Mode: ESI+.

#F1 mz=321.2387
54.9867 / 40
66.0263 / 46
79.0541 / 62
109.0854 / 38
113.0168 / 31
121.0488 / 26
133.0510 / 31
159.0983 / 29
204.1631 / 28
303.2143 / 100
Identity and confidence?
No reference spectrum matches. No formula scored well. Fragments with one fitting formula: 79.0541 C6H7+. It comes off at 411 s.

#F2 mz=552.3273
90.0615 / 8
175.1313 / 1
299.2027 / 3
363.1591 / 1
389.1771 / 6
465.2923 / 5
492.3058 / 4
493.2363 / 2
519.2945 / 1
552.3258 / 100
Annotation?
Tentative composition C31H47NNaO6+. This ion alone may not settle the call. It comes off at 414 s.

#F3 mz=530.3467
123.1158 / 17 C9H15+
159.1159 / 14 C12H15+
187.1458 / 21
200.0914 / 100 C9H14NO4+
203.1766 / 35
271.2406 / 35 C20H31+
272.2436 / 22
365.2810 / 42
383.2971 / 20
384.2995 / 14 C26H40O2+•
Which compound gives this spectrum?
Tentative composition C31H48NO6+. This scan alone may not settle the call. Estimated probability 0.86. It comes off at 415 s.

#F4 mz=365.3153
55.0544 / 7 C4H7+
57.0702 / 12 C4H9+
69.0328 / 13 C4H5O+
78.0396 / 8
81.0694 / 10 C6H9+
82.0634 / 6
85.0739 / 8
86.0590 / 100 C4H8NO+
95.0829 / 4
105.0319 / 7
Annotation?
Likely formula C22H40N2O2 ([M+H]+, ion C22H41N2O2+). Estimated probability 0.82. It comes off at 419 s.
Candidates for C22H40N2O2 [M+H]+, with the chance of each: CCCCCC=CCC=CCCCCCCCC(=O)NCCCC(N)=O (in silico) (21%) | other (79%)

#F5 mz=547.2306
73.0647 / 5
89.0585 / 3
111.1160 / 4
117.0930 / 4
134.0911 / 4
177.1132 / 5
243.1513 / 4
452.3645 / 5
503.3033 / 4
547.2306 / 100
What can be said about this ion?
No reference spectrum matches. No formula scored well. Fragments with one fitting formula: 111.1160 C8H15+. It comes off at 440 s.

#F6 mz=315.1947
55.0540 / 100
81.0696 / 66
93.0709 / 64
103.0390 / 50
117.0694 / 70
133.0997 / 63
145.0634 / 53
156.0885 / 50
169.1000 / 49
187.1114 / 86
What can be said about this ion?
Likely formula C20H26O3 ([M+H]+, ion C20H27O3+). It comes off at 468 s.

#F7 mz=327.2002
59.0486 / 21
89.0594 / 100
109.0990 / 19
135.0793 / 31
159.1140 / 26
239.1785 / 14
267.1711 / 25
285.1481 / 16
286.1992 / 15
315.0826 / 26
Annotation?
[M+H]+ of C14H30O8, probably heptaethylene glycol, OCCOCCOCCOCCOCCOCCOCCO. It comes off at 469 s.

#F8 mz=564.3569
67.0149 / 24
89.0595 / 100 C4H9O2+
175.0966 / 9 C8H15O4+
199.1250 / 28
223.1504 / 20
239.1468 / 9
244.7727 / 11
327.2894 / 19
525.0957 / 21
547.3344 / 27 C24H51O13+ loss of NH3
Which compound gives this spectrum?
[M+NH4]+ of C24H50O13, probably dodecaethylene glycol, OCCOCCOCCOCCOCCOCCOCCOCCOCCOCCOCCOCCO. Estimated probability 0.83. It comes off at 476 s.
Candidates for C24H50O13 [M+NH4]+, with the chance of each: dodecaethylene glycol, OCCOCCOCCOCCOCCOCCOCCOCCOCCOCCOCCOCCO (83%) | other (17%)

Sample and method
Species: Tolypocladium inflatum
MS platform: 6545 Q-TOF LC/MS
Preparation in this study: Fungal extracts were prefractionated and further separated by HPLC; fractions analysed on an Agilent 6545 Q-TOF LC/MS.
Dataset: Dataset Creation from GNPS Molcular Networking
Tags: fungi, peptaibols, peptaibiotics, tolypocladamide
